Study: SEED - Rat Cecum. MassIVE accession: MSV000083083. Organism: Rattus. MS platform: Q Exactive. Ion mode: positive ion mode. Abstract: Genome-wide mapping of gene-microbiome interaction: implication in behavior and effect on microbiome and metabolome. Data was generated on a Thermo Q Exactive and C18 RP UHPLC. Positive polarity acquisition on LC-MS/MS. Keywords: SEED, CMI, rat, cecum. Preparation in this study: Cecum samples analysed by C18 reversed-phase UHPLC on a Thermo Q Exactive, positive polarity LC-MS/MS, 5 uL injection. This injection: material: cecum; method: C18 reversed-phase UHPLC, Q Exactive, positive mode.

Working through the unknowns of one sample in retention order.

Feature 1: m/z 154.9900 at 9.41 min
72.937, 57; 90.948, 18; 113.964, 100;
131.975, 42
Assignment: Reads as inorganic or metal-containing ion. Confidence 0.80.

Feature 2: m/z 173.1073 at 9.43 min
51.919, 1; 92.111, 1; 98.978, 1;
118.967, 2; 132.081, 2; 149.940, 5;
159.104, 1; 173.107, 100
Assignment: Ion formula probably C11H13N2+.

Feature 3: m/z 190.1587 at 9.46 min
52.052, 2; 99.905, 2; 148.112, 12 = C10H14N+ loss of C3H6;
149.024, 4; 190.159, 100 = C13H20N+ precursor
Assignment: Likely formula C13H19N ([M+H]+, ion C13H20N+). Confidence 0.84.

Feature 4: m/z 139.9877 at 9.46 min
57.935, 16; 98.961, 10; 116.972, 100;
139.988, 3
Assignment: Reads as inorganic or metal-containing ion. Confidence 0.80.

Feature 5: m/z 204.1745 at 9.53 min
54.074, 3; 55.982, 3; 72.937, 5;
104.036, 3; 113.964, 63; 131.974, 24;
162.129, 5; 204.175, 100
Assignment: Ion formula probably C14H22N+. This scan alone may not settle the call.

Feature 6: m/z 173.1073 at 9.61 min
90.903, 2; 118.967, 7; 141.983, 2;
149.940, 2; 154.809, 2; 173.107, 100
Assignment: Ion formula probably C11H13N2+. This scan alone may not settle the call.

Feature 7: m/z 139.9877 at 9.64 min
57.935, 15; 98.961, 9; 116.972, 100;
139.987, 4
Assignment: Reads as inorganic or metal-containing ion. Confidence 0.80.

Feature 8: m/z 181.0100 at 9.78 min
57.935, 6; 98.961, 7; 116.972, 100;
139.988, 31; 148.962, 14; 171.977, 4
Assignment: Reads as inorganic or metal-containing ion. Confidence 0.80.

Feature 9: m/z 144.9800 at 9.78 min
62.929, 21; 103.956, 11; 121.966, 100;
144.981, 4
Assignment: Reads as inorganic or metal-containing ion. This scan alone may not settle the call. Confidence 0.78.

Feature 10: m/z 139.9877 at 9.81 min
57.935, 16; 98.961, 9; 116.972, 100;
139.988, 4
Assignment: Reads as inorganic or metal-containing ion. Confidence 0.80.

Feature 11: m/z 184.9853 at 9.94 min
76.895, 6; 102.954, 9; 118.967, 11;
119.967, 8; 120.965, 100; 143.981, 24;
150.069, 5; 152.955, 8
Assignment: Reads as inorganic or metal-containing ion. Confidence 0.80.

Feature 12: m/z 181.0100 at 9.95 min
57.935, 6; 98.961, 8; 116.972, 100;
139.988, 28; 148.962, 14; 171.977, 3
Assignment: Reads as inorganic or metal-containing ion. Confidence 0.80.

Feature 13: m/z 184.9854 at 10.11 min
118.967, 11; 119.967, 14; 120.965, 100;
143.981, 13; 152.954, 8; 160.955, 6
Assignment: Reads as inorganic or metal-containing ion. Confidence 0.80.

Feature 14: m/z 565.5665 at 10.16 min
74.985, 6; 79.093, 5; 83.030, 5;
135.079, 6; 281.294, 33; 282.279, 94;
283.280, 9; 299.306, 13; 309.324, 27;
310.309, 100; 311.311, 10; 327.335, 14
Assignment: The ion is C36H73N2O2+.

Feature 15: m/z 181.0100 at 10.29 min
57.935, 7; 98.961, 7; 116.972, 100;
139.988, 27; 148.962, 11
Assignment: Reads as inorganic or metal-containing ion. Confidence 0.80.
